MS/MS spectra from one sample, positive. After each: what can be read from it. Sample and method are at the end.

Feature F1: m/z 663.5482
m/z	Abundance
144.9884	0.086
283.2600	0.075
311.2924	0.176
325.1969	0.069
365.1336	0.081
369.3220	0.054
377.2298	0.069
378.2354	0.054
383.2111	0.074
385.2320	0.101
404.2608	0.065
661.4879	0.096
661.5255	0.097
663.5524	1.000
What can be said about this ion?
Unknown. tR 10.9 min.

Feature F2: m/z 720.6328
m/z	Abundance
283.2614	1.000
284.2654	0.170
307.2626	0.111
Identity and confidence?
Main product ions: 307.2626 C20H35O2+, 283.2614 C18H35O2+. [M+NH4]+ of C41H82O8; a weak lead is CCCCCCCCCCCCCCCC(=O)OCCOCCOCCOCCOCCOCCOCCCCCCCCCCCCC or something close to it. tR 11.0 min.
Candidates for C41H82O8 [M+NH4]+, with the chance of each: CCCCCCCCCCCCCCCC(=O)OCCOCCOCCOCCOCCOCCOCCCCCCCCCCCCC 0.65; something else 0.35

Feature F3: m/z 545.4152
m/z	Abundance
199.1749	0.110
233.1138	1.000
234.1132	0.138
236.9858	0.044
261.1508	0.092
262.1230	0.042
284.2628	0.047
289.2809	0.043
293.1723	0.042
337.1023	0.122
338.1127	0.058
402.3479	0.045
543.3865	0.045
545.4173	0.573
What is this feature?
Likely formula C32H58O5 ([M+Na]+, ion C32H58NaO5+). This scan alone may not settle the call. tR 11.0 min.

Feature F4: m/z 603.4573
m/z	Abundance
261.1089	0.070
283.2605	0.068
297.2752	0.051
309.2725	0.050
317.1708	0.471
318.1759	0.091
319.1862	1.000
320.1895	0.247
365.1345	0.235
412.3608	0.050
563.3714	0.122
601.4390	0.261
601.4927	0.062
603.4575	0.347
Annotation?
Assigned ions: 319.1862 C17H28NaO4+, 317.1708 C17H26NaO4+, 261.1089 C13H18NaO4+. Ion formula probably C35H64NaO6+. tR 11.0 min.
Candidates for C35H64O6 [M+Na]+, with the chance of each: Giganin, CCCCCCCCCCCCCCC(O)C(O)CCC=CCCC(O)CCCCCC(O)CC1=CC(C)OC1=O 0.10; Murisolin, CCCCCCCCCCCCC(O)C1CCC(C(O)CCCCCCCCCCC(O)CC2=CC(C)OC2=O)O1 0.05; CCCCCCCCCCCCCCC(O)C1CC(O)C(CCCCCCCCCC(O)CC2=CC(C)OC2=O)O1 0.04; Corossoline, CCCCCCCCCCCCC(O)C1CCC(C(O)CCCCC(O)CCCCCCCC2=CC(C)OC2=O)O1 0.04; Longifolicin, CCCCCCCCCCCCCCC(O)C1CCC(C(O)CCC(O)CCCCCCCC2=CC(C)OC2=O)O1 0.03; something else 0.74

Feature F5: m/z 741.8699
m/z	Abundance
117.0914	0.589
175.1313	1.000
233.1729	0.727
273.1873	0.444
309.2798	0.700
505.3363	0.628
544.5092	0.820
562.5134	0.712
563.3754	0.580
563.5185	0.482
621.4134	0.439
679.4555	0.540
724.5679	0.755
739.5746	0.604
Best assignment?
Fragments with one fitting formula: 117.0914 C6H13O2+. tR 11.0 min.

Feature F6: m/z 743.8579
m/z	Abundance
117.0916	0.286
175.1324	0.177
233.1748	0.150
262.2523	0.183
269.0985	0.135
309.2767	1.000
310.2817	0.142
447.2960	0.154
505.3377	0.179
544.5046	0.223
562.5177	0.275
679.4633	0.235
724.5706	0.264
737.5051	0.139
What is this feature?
Not annotated. tR 11.0 min.

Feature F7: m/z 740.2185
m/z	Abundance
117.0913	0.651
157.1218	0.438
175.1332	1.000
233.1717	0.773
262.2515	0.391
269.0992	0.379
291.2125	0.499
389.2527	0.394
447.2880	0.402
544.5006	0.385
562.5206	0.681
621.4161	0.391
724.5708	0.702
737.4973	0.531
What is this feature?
Fragments with one fitting formula: 157.1218 C9H17O2+, 117.0913 C6H13O2+. tR 11.0 min.

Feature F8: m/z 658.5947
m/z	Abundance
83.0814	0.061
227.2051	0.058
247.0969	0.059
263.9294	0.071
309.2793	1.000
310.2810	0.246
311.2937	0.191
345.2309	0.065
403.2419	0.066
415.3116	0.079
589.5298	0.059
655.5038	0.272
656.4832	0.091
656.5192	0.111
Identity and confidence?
Tentative formulas, best first: C39H80NO6+ 0.10. tR 11.0 min.

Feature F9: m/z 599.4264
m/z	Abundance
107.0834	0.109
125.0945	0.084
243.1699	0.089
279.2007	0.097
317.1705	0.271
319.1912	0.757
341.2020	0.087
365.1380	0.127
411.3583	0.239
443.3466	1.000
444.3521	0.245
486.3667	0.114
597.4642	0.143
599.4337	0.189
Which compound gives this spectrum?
Unassigned. tR 11.0 min.

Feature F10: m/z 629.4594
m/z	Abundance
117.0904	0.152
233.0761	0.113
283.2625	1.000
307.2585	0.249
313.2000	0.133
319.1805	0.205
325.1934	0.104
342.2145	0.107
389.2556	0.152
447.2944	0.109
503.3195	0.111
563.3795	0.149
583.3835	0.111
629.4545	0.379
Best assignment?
Not annotated. tR 11.1 min.

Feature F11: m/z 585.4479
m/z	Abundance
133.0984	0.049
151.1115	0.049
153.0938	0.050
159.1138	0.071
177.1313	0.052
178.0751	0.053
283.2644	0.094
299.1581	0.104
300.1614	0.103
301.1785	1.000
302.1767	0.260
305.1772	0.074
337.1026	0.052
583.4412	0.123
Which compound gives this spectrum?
Ion formula probably C37H61O5+. This scan alone may not settle the call. tR 11.1 min.

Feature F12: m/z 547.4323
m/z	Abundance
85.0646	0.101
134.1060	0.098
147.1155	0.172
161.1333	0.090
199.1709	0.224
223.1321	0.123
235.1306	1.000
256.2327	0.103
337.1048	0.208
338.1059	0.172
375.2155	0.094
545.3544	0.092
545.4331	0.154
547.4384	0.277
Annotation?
Fragments with one fitting formula: 85.0646 C5H9O+. tR 11.1 min.

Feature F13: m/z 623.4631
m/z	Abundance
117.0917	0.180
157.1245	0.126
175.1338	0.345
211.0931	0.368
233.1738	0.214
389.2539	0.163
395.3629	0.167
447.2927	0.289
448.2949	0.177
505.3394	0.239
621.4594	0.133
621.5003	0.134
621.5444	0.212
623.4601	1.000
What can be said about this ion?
Ion formula probably C38H64NaO5+. This ion alone may not settle the call. tR 11.1 min.

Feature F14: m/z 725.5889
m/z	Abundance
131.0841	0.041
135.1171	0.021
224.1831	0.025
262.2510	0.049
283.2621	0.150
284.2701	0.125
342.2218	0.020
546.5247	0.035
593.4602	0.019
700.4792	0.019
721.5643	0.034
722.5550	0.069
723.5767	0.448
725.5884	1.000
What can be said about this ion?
Ion formula probably C41H82NaO8+. This ion alone may not settle the call. tR 11.1 min.

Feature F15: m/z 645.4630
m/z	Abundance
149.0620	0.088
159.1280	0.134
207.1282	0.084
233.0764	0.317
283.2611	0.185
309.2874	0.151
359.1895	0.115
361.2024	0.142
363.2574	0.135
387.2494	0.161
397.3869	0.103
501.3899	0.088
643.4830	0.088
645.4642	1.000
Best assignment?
Unassigned. tR 11.1 min.

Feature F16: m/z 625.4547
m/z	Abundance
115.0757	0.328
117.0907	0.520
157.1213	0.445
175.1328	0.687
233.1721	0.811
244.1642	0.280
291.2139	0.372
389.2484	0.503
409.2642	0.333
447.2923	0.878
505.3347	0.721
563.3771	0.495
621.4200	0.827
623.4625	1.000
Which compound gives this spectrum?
Fragments with one fitting formula: 117.0907 C6H13O2+, 115.0757 C6H11O2+. tR 11.1 min.

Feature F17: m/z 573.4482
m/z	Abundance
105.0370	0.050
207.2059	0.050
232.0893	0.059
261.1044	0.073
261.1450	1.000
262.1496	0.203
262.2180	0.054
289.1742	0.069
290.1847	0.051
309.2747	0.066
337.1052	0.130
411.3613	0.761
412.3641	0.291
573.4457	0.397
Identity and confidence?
Ion formula probably C36H61O5+. This scan alone may not settle the call. Much of the strong signal is not assigned to this ion. tR 11.2 min.

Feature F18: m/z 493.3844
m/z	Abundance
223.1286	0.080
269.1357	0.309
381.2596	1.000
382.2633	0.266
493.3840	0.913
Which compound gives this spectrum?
Fragment formulas: 381.2596 C20H38NaO5+, 269.1357 C12H22NaO5+, 223.1286 C11H20NaO3+. Likely formula C28H54O5 ([M+Na]+, ion C28H54NaO5+). tR 11.2 min.
Candidates for C28H54O5 [M+Na]+, with the chance of each: 2-ethylhexyl 6-[6-(2-ethylhexoxy)-6-oxohexoxy]hexanoate, CCCCC(CC)COC(=O)CCCCCOCCCCCC(=O)OCC(CC)CCCC 0.21; CCCCC(CC)COC(=O)CC(OCC(CC)CCCC)C(=O)OCC(CC)CCCC (in silico) 0.03; something else 0.76

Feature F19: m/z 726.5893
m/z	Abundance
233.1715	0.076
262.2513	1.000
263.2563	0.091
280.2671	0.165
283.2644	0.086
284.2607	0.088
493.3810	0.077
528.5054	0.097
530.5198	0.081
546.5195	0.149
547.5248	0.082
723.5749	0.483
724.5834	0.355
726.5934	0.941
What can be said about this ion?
Composition C42H80NO8+; not identified further. This scan alone may not settle the call. tR 11.2 min.

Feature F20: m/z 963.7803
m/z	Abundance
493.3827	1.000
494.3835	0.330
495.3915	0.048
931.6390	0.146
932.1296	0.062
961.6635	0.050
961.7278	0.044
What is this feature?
Ion formula probably C56H108NaO10+. This ion alone may not settle the call. tR 11.2 min.

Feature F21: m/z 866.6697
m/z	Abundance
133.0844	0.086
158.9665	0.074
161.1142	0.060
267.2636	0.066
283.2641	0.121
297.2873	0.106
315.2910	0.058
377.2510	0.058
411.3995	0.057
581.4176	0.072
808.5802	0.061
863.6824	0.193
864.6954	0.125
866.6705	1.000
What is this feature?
Ion formula probably C48H93NNaO10+. This ion alone may not settle the call. tR 11.2 min.

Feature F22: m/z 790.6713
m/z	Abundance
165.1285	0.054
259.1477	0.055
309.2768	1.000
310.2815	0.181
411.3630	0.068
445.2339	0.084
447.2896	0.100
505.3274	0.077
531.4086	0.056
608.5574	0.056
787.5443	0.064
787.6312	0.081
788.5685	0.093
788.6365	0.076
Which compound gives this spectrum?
Likely formula C45H88O9 ([M+NH4]+, ion C45H92NO9+). This scan alone may not settle the call. tR 11.2 min.
Candidates for C45H88O9 [M+NH4]+, with the chance of each: CCCCCCCCC=CCCCCCCCC(=O)OCCOCCOCCOCCOCCOCCOCCOCCCCCCCCCCCCC (in silico) 0.15; something else 0.85

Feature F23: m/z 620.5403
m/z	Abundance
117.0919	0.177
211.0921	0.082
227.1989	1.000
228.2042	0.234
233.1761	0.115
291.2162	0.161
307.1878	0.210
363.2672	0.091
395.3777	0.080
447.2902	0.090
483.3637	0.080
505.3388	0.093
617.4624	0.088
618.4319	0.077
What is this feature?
Ion formula probably C35H74NO7+. This scan alone may not settle the call. tR 11.3 min.
Candidates for C35H70O7 [M+NH4]+, with the chance of each: CCCCCCCCCCCCCOCCOCCOCCOCCOCCOC(=O)CCCCCCCCCCC 0.31; something else 0.69

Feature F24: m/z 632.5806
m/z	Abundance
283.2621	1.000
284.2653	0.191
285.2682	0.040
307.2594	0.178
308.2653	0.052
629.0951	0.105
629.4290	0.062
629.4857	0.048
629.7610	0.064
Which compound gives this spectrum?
Likely formula C37H74O6 ([M+NH4]+, ion C37H78NO6+). Likely class: Fatty Acyls. tR 11.3 min.
Candidates for C37H74O6 [M+NH4]+, with the chance of each: CCCCCCCCCCCCCCCC(=O)OCCOCCOCCOCCOCCCCCCCCCCCCC 0.30; CCCCCCCCCCCCCCCCCCCCCCCCCCCCC(=O)OCCOCCOCCOCCO (in silico) 0.07; something else 0.63

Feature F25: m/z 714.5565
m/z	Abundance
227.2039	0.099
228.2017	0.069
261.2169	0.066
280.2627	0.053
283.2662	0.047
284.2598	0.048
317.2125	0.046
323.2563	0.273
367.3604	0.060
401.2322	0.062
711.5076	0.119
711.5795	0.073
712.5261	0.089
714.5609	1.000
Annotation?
Unknown. tR 11.3 min.

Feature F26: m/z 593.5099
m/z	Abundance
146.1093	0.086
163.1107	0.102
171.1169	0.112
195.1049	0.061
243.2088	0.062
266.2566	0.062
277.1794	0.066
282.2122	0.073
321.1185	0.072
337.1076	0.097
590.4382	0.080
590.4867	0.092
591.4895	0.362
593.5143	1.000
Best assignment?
Fragments with one fitting formula: 171.1169 C13H15+. tR 11.3 min.

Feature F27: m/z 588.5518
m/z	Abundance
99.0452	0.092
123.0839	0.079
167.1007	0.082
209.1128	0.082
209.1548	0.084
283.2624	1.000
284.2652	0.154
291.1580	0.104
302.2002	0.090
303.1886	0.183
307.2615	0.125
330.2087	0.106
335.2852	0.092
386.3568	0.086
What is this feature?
Likely formula C35H70O5 ([M+NH4]+, ion C35H74NO5+). This scan alone may not settle the call. tR 11.3 min.
Candidates for C35H70O5 [M+NH4]+, with the chance of each: 2-[2-(2-tridecoxyethoxy)ethoxy]ethyl hexadecanoate, CCCCCCCCCCCCCCCC(=O)OCCOCCOCCOCCCCCCCCCCCCC 0.42; something else 0.58

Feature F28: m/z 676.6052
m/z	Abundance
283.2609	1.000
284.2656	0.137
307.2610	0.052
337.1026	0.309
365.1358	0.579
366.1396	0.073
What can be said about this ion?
Peaks explained: 307.2610 C20H35O2+, 283.2609 C18H35O2+. Likely CCCCCCCCCCCCCCCC(=O)OCCOCCOCCOCCOCCOCCCCCCCCCCCCC or a close isomer (C39H78O7, [M+NH4]+). tR 11.4 min.

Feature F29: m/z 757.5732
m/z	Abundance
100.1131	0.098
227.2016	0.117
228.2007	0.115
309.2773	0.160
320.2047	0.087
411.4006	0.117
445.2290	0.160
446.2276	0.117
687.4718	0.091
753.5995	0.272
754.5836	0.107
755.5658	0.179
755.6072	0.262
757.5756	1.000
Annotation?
Not annotated. tR 11.4 min.

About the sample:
Organism: Homo sapiens
Instrument: maXis
Study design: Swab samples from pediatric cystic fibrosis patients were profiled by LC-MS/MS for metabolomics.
Clinical group: pediatric cystic fibrosis
Method: maXis LC-MS/MS
Dataset: Pediatric CF samples
Keywords: Cystic fibrosis, pediatric
